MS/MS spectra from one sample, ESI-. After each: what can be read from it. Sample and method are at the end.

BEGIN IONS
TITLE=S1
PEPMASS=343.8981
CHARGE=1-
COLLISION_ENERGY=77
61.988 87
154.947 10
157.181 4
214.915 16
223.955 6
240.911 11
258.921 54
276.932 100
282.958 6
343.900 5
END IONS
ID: Likely inorganic or metal-containing ion. (p = 0.80). RT = 10.4 min

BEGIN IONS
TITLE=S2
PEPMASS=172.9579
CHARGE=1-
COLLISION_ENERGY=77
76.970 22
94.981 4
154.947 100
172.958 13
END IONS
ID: Likely inorganic or metal-containing ion. (p = 0.80). RT = 10.4 min

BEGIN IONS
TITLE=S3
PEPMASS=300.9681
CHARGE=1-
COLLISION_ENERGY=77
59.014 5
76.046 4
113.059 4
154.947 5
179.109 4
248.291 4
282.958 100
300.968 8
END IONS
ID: Likely inorganic or metal-containing ion. This scan alone may not settle the call. (p = 0.78). RT = 10.5 min

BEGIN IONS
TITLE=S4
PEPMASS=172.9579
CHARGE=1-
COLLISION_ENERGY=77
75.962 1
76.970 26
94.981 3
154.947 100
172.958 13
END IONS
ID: Likely inorganic or metal-containing ion. (p = 0.80). RT = 10.4 min

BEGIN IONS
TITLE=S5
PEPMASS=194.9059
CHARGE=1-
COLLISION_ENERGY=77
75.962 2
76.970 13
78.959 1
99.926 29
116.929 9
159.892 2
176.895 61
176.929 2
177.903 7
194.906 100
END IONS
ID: Likely inorganic or metal-containing ion. (p = 0.80). RT = 10.4 min

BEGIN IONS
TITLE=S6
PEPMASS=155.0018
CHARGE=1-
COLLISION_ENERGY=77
59.014 100 C2H3O2- (CH4O3S lost)
76.970 13 CHO2S- (C2H6O3 lost)
82.109 1
94.981 3
END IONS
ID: Ion formula probably C3H7O5S-. The call may need more than this one scan. (p = 0.84). RT = 10.5 min.
Ranked candidates for C3H8O5S [M-H]-: LLQ, O=S(=O)(O)CC(O)CO, p=0.45; 2,2-dihydroxypropane-1-sulfonic acid, CC(O)(O)CS(=O)(=O)O, p=0.03; something else, p=0.52

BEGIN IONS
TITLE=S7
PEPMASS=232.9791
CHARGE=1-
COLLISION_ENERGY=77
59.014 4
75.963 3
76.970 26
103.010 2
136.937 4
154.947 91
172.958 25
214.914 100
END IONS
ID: Likely inorganic or metal-containing ion. (p = 0.80). RT = 10.5 min

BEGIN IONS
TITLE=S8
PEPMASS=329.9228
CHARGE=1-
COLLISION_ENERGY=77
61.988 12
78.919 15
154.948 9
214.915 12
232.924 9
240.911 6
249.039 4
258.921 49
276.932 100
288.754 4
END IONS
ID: Likely inorganic or metal-containing ion. (p = 0.80). RT = 10.4 min

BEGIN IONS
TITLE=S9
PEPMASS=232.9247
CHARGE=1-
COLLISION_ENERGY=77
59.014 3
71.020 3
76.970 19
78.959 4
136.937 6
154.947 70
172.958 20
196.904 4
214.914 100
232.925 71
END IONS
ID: Likely inorganic or metal-containing ion. (p = 0.80) The spectrum may be mixed. RT = 10.4 min

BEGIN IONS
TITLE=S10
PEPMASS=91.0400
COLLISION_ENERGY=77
44.998 32 CHO2- (C2H6O lost)
50.004 6
58.006 12
59.014 100 C2H3O2- (CH4O lost)
71.014 11
72.993 15
89.024 33
91.040 25 C3H7O3- precursor
END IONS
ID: [M-H]- of C3H8O3; best candidate, uncertain: Glycerol, OCC(O)CO. (p = 0.67). RT = 10.4 min.
Ranked candidates for C3H8O3 [M-H]-: Glycerol, OCC(O)CO, p=0.67; something else, p=0.33

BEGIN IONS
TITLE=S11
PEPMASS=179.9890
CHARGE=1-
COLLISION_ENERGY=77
58.006 4
61.988 5
62.013 4
68.996 29 CF3- (C2F3NO lost)
84.898 5
90.071 5
116.978 5
179.989 100 C3F6NO- precursor
END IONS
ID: Ion formula probably C3F6NO-. This scan alone may not settle the call. (p = 0.77). RT = 10.4 min

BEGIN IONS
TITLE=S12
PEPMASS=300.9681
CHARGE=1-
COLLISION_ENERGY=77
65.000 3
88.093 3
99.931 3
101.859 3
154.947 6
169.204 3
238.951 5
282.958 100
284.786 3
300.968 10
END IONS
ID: Likely inorganic or metal-containing ion. This scan alone may not settle the call. (p = 0.78). RT = 10.4 min

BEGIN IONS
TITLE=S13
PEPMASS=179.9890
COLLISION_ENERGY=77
59.014 3
61.988 4
68.996 27 CF3- (C2F3NO lost)
103.049 2
130.993 2 C3F5- (FNO lost)
165.173 2
179.989 100 C3F6NO- precursor
END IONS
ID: Ion formula probably C3F6NO-. (p = 0.79). RT = 10.5 min

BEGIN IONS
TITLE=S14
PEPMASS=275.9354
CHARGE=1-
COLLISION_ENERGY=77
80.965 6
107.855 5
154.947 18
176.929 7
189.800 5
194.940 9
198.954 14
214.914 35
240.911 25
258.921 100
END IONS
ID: Likely inorganic or metal-containing ion. (p = 0.80). RT = 10.4 min

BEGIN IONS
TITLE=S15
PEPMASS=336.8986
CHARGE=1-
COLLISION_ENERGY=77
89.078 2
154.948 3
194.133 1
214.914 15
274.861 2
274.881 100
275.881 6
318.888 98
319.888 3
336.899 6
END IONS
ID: Likely inorganic or metal-containing ion. (p = 0.80). RT = 10.5 min

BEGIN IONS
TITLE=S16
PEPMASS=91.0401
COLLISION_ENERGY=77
44.998 30 CHO2- (C2H6O lost)
58.006 18
59.014 100 C2H3O2- (CH4O lost)
71.014 10
72.993 13
74.991 2
89.024 28
91.040 24 C3H7O3- precursor
END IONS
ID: [M-H]- of C3H8O3; best candidate, uncertain: Glycerol, OCC(O)CO. Likely class: Organooxygen compounds. (p = 0.67). RT = 10.5 min.
Ranked candidates for C3H8O3 [M-H]-: Glycerol, OCC(O)CO, p=0.67; something else, p=0.33

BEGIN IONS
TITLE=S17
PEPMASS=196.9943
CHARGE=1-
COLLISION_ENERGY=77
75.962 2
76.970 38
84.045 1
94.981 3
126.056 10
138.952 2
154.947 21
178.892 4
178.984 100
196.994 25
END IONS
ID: Likely inorganic or metal-containing ion. (p = 0.80). RT = 10.5 min

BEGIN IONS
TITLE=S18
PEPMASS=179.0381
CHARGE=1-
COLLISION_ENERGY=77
46.039 12
59.014 100 C2H3O2- (C4H8O2S lost)
68.996 14
87.009 33 C3H3O3- (C3H8OS lost)
136.890 12
161.046 20
END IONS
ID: Ion formula probably C6H11O4S-. (p = 0.52). RT = 10.4 min

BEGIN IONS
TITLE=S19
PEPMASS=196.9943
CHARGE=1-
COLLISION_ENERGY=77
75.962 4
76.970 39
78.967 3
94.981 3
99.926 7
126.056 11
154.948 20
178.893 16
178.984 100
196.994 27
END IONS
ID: Likely inorganic or metal-containing ion. (p = 0.80). RT = 10.4 min

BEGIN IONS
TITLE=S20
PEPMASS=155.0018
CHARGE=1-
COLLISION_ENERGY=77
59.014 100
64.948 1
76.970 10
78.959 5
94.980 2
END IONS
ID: Likely inorganic or metal-containing ion. This scan alone may not settle the call. (p = 0.78). RT = 10.4 min

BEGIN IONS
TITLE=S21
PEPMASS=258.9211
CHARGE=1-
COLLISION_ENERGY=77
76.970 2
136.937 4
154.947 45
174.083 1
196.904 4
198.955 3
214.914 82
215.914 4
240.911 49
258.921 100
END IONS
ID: Likely inorganic or metal-containing ion. (p = 0.80). RT = 10.4 min

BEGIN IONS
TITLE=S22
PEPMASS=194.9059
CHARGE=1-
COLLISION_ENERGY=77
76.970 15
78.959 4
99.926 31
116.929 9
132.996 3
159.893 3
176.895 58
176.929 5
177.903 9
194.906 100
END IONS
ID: Likely inorganic or metal-containing ion. (p = 0.80). RT = 10.5 min

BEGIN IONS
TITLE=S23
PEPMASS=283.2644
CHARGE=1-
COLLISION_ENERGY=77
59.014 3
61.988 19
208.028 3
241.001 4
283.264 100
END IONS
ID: Ion formula probably C18H35O2-. RT = 10.4 min

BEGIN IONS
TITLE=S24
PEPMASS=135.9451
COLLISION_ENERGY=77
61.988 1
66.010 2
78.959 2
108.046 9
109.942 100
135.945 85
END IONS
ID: Likely inorganic or metal-containing ion. (p = 0.80). RT = 10.4 min

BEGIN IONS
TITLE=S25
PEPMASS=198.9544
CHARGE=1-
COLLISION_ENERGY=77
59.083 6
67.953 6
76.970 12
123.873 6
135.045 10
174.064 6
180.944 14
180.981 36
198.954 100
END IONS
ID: Likely inorganic or metal-containing ion. (p = 0.80). RT = 10.4 min

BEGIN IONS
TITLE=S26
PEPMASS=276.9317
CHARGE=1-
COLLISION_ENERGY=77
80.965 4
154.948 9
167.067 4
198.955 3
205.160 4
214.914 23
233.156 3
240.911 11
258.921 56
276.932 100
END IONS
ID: Likely inorganic or metal-containing ion. (p = 0.80). RT = 10.4 min

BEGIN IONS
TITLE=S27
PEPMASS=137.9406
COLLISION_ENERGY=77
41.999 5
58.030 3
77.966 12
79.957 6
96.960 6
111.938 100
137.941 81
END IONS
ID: Likely inorganic or metal-containing ion. This scan alone may not settle the call. (p = 0.78). RT = 10.4 min

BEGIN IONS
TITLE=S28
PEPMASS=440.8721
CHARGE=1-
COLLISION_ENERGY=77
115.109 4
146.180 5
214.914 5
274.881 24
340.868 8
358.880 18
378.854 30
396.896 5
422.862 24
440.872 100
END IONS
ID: Likely inorganic or metal-containing ion. (p = 0.80). RT = 10.4 min

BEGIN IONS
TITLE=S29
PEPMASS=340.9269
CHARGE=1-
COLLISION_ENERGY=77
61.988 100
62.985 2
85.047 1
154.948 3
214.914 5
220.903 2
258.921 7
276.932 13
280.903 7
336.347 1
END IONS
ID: Likely inorganic or metal-containing ion. (p = 0.80). RT = 10.4 min

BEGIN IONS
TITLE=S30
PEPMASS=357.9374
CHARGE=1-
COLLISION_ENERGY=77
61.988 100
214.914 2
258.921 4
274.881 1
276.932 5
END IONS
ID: Formula candidates: C7H6NO12P2- 0.24. RT = 10.4 min

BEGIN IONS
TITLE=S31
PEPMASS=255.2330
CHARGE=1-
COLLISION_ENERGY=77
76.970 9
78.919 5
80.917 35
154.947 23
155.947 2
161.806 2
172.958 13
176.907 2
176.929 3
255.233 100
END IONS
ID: The ion is C16H31O2-. RT = 10.4 min

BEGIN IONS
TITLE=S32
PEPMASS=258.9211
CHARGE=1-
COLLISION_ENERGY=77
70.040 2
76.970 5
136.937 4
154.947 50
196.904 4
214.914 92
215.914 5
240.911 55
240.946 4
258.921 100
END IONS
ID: Likely inorganic or metal-containing ion. (p = 0.80). RT = 10.5 min

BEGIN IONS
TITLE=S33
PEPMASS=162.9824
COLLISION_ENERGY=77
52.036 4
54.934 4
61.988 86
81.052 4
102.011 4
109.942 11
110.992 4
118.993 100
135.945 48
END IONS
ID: Ion formula probably C3F5O2-. This scan alone may not settle the call. Some main peaks are unassigned, so the spectrum may be mixed. The spectrum may be mixed. RT = 10.4 min

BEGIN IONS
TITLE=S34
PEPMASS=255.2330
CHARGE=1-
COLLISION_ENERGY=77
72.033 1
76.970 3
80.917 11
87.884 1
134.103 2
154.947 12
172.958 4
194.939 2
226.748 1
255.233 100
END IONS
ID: The ion is C16H31O2-. RT = 10.5 min

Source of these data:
Species: Mus musculus
Acquired on: Thermo orbitrap exploris 240
This injection: time: 6 h; material: differentiated brown adipocytes; treatment: 13C-labelled BCAA (Leu, Ile, Val) tracer; genotype: control (empty vector); chromatography: HILIC; ACQUITY UPLC BEH Amide (100 × 2.1mm, 1.7um)
Data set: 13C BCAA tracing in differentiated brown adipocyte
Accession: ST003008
